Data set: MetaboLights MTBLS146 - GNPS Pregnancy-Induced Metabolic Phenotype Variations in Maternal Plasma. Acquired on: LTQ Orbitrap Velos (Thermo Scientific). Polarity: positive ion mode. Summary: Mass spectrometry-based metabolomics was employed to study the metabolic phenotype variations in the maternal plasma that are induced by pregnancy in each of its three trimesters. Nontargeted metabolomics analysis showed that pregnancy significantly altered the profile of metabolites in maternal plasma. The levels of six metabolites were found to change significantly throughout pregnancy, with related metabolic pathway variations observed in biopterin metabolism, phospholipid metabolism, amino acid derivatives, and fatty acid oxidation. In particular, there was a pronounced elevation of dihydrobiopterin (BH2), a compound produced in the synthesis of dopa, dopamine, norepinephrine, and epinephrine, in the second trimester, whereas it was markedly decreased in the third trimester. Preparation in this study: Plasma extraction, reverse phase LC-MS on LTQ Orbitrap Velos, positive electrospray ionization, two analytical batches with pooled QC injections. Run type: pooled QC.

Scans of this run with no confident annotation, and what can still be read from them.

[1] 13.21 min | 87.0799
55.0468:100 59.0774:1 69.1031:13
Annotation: Best ion formula, uncertain: C5H11O+. A better scan would help confirm this. Some main peaks are unassigned, so the spectrum may be mixed.

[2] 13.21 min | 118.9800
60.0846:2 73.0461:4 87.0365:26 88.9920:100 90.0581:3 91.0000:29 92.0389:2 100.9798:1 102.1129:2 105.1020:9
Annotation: Reads as inorganic or metal-containing ion. A better scan would help confirm this.

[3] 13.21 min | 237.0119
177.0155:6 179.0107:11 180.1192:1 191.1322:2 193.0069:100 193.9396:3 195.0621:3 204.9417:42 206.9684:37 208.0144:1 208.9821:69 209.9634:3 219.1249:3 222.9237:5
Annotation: Reads as inorganic or metal-containing ion.

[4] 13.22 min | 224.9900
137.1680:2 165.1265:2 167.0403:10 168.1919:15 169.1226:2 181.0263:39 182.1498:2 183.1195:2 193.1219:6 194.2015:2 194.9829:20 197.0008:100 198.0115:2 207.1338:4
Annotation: Reads as iron adduct ion (FeC8H11NOS+).

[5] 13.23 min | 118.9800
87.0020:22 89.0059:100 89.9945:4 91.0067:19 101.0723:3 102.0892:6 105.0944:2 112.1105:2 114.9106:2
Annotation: Reads as inorganic or metal-containing ion. A better scan would help confirm this.

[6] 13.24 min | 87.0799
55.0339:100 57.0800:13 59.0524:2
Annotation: Ion formula C5H11O+; adduct and structure open. A better scan would help confirm this. Some main peaks are unassigned, so the spectrum may be mixed.

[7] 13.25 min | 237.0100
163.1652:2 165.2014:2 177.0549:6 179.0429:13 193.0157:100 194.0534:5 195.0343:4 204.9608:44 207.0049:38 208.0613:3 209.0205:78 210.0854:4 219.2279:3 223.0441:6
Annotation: Reads as inorganic or metal-containing ion. A better scan would help confirm this.

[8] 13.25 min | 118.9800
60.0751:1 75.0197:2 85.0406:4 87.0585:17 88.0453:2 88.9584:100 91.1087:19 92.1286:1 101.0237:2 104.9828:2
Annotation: Reads as inorganic or metal-containing ion. A better scan would help confirm this.
